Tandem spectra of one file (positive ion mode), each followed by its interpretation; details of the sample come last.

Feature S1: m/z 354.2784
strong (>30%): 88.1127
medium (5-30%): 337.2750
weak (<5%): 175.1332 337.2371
Low-mass fragments fit 88.1127 C5H14N+. Ranked ion formulas (unconfirmed): C24H36NO+ (45% of fragment height). The first would be C24H35NO as [M+H]+. Observed at 1.1 min.

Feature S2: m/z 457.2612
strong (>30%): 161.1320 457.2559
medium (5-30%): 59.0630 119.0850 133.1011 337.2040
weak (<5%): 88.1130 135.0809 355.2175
Low-mass fragments fit 161.1320 C12H17+, 133.1011 C10H13+, 119.0850 C9H11+, 88.1130 C5H14N+. Ranked ion formulas (unconfirmed): C28H33N4O2+ (71% of fragment height). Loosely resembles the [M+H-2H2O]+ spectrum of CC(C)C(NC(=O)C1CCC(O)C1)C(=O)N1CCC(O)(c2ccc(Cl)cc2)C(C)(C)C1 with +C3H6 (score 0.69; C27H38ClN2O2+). Observed at 0.9 min.

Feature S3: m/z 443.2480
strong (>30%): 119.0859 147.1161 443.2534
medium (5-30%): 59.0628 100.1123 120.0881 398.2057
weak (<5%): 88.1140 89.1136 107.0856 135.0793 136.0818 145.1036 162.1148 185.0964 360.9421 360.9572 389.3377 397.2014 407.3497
Low-mass fragments fit 119.0859 C9H11+, 100.1123 C6H14N+. Observed at 0.9 min.

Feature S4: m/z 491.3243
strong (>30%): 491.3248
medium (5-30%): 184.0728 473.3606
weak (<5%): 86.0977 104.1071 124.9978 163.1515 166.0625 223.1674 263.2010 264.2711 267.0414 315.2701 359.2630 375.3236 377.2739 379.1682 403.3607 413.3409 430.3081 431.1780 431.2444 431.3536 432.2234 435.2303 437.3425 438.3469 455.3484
Tentatively the lipid SM 19:2;O2 (C24H47N2O6P, [M+H]+). Observed at 1.3 min.

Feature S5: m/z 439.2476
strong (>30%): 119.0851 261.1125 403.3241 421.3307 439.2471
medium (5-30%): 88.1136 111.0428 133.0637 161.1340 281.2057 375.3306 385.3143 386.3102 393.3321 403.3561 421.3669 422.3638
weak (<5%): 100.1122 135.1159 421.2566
Low-mass fragments fit 119.0851 C9H11+, 100.1122 C6H14N+. Observed at 1.1 min.

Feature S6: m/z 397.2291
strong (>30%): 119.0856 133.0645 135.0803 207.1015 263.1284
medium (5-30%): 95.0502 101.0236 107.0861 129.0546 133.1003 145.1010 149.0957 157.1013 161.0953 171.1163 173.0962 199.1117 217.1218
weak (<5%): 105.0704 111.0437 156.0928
Low-mass fragments fit 157.1013 C12H13+, 145.1010 C11H13+, 119.0856 C9H11+, 107.0861 C8H11+, 101.0236 C4H5O3+, 95.0502 C6H7O+. Observed at 1.2 min.

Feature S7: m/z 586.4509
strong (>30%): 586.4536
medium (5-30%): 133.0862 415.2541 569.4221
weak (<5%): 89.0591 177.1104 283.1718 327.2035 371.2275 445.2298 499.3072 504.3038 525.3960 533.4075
Ion formula probably C29H64NO10+. This scan alone may not settle the call. Estimated probability 0.52. Observed at 1.2 min.
Assigned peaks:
89.0591 C4H9O2+
133.0862 C6H13O3+
327.2035 C14H31O8+
371.2275 C16H35O9+
415.2541 C18H39O10+ (loss of C11H25N)
533.4075 C29H57O8+ (loss of 2 H2O + NH3)
586.4536 C29H64NO10+ (precursor)
Possible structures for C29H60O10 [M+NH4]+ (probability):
CCCCCCCCCCCOCCOCCOCCOCCOCCOCCOCCOCCOCCO 9%
CCCCCCCCCC(C)OCCOCCOCCOCCOCCOCCOCCOCCOCCO (in silico) 4%
other 87%

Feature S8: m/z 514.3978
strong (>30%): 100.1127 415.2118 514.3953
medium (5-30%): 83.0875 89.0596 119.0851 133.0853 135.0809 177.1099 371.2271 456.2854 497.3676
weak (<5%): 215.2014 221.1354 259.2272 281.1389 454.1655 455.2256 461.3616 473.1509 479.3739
Low-mass fragments fit 119.0851 C9H11+, 100.1127 C6H14N+, 89.0596 C4H9O2+. Observed at 1.0 min.

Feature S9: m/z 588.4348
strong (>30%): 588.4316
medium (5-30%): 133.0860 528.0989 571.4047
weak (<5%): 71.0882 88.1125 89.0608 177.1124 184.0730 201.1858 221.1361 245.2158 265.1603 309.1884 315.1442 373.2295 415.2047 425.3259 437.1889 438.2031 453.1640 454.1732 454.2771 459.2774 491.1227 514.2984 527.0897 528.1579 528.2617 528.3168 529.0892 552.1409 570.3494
Low-mass fragments fit 89.0608 C4H9O2+, 88.1125 C5H14N+. Observed at 0.8 min.

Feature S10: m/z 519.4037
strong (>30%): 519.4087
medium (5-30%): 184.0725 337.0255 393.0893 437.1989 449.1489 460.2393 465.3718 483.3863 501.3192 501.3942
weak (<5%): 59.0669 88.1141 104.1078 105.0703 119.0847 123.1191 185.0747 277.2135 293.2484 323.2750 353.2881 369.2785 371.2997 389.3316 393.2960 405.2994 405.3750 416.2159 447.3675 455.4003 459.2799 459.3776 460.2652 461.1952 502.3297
Mass differences fit H2O to 501.3942, 3 H2O to 465.3718. Low-mass fragments fit 104.1078 C5H14NO+. Observed at 1.2 min.

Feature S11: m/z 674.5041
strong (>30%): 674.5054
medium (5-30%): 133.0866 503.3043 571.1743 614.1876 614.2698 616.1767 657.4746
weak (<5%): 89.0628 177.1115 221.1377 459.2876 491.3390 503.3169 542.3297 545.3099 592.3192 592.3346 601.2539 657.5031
Mass differences fit NH3 to 657.4746. Low-mass fragments fit 133.0866 C6H13O3+. Observed at 1.3 min.

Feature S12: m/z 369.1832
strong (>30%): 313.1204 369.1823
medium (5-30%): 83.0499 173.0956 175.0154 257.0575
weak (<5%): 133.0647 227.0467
Ion formula probably C21H25N2O4+. Estimated probability 0.73. Observed at 0.9 min.
Assigned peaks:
83.0499 C5H7O+
133.0647 C9H9O+
173.0956 C12H13O+ (loss of C9H12N2O3)
227.0467 C12H7N2O3+ (loss of C9H18O)
257.0575 C13H9N2O4+ (loss of C8H16)
313.1204 C17H17N2O4+ (loss of C4H8)
369.1823 C21H25N2O4+ (precursor)

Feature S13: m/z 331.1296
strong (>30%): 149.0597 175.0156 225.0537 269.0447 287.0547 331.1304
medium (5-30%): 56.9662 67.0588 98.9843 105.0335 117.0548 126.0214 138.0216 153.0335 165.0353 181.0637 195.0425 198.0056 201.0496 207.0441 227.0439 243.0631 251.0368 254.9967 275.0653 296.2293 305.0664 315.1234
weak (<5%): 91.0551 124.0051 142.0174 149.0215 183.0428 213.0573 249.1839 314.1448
Low-mass fragments fit 117.0548 C5H9O3+, 91.0551 C7H7+. Observed at 0.8 min.

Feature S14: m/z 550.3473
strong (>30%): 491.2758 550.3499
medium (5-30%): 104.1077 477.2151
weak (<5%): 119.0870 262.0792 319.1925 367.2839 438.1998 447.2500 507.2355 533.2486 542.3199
Mass differences fit C3H9N to 491.2758. Low-mass fragments fit 104.1077 C5H14NO+. Observed at 1.3 min.

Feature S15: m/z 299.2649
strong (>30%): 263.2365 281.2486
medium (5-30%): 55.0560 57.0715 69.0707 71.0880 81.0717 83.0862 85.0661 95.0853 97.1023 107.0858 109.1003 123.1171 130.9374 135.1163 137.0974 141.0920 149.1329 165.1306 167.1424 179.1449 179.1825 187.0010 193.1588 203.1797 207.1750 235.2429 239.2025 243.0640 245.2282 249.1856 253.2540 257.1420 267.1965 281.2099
Low-mass fragments fit 97.1023 C7H13+, 95.0853 C7H11+, 83.0862 C6H11+, 69.0707 C5H9+. Observed at 0.9 min.

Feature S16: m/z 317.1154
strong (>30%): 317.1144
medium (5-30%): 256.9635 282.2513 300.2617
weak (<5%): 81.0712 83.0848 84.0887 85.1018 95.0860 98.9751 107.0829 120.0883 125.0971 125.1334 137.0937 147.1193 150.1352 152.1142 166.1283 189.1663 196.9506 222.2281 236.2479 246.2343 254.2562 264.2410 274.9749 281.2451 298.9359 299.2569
Low-mass fragments fit 125.1334 C9H17+, 125.0971 C8H13O+, 85.1018 C6H13+, 83.0848 C6H11+. Observed at 1.1 min.

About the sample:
Run type: pooled QC
Title: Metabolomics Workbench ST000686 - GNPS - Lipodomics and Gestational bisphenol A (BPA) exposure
Keywords: Metabolomics Workbench, ST000686, MS analysis
Repository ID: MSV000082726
